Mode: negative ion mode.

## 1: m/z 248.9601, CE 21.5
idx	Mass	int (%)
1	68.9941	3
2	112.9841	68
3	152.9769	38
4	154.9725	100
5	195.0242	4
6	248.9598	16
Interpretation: Likely inorganic or metal-containing ion. Retention 26.6 min.

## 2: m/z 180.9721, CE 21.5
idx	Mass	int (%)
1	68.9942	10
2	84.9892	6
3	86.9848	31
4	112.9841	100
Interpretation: Likely inorganic or metal-containing ion. Retention 26.6 min.

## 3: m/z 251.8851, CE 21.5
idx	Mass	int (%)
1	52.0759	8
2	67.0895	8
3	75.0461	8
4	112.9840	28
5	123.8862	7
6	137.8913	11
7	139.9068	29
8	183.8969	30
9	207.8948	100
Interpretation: Likely inorganic or metal-containing ion. Retention 26.5 min.

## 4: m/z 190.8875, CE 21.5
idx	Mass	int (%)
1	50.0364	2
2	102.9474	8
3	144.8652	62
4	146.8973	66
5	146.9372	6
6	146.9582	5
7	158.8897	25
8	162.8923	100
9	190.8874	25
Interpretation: Likely inorganic or metal-containing ion. The spectrum may be mixed. Retention 26.5 min.

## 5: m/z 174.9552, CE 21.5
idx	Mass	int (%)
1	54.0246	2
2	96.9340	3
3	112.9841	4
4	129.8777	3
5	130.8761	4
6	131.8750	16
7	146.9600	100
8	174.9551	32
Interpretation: Likely inorganic or metal-containing ion. A better scan would help confirm this. Retention 26.5 min.

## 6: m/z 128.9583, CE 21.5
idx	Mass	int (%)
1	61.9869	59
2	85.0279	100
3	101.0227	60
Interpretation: Likely inorganic or metal-containing ion. A better scan would help confirm this. The spectrum may be mixed. Retention 26.5 min.

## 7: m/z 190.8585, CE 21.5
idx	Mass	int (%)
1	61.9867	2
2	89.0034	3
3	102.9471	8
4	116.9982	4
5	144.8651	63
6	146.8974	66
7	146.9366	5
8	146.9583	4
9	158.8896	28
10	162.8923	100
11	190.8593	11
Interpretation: Likely inorganic or metal-containing ion. The spectrum may be mixed. Retention 26.6 min.

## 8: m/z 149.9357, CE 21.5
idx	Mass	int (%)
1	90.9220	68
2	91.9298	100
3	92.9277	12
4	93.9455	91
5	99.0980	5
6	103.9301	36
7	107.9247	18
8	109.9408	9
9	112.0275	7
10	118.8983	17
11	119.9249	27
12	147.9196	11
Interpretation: Likely inorganic or metal-containing ion. Retention 26.5 min.

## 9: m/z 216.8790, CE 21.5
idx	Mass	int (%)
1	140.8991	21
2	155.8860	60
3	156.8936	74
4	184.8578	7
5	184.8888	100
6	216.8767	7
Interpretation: Likely inorganic or metal-containing ion. Retention 26.5 min.

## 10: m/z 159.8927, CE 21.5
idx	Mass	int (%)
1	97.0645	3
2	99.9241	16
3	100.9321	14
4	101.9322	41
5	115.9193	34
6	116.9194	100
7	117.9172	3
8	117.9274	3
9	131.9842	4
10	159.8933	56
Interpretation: Likely inorganic or metal-containing ion. The spectrum may be mixed. Retention 26.5 min.

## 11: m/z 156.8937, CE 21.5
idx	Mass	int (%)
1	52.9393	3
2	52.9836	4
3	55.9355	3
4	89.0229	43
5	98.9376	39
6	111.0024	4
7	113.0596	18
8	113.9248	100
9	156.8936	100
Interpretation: Likely inorganic or metal-containing ion. The spectrum may be mixed. Retention 26.5 min.

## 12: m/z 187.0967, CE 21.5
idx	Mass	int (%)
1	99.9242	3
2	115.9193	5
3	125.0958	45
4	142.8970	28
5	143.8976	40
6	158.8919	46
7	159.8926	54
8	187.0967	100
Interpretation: Likely inorganic or metal-containing ion. A better scan would help confirm this. Retention 26.5 min.

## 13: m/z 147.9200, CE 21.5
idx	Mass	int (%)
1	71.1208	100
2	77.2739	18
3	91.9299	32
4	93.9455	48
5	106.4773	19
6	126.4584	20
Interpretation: Likely inorganic or metal-containing ion. A better scan would help confirm this. Retention 26.5 min.

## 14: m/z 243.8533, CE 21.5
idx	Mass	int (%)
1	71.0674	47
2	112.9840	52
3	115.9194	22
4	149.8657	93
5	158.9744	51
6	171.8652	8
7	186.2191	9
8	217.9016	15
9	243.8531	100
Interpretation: Likely inorganic or metal-containing ion. Retention 26.5 min.

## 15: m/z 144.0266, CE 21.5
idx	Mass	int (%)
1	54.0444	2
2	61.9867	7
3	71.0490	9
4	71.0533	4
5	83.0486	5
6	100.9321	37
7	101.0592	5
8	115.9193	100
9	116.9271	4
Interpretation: Likely inorganic or metal-containing ion. Retention 26.5 min.

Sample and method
Source: Solanum lycopersicum
Instrument: Thermo Q Exactive Plus Orbitrap
Method: C30 reversed phase, negative mode
Extract: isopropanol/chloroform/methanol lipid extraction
Treatment: hypoxia (48 h waterlogging)
Material: roots
Strain: Moneymaker
Sample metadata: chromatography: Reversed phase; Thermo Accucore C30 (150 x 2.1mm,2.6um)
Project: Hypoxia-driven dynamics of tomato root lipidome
